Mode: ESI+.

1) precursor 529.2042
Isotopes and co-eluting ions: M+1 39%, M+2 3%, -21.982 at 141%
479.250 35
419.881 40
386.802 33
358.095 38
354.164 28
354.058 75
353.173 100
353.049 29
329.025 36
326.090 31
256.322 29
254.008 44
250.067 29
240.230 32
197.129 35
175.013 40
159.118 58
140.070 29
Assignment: Ion formula probably C26H34NaO10+. This scan alone may not settle the call. Some main peaks are unassigned, so the spectrum may be mixed. tR 5.2 min. Energy setting: 15.

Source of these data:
Acquired on: Waters SYNAPT G2-S
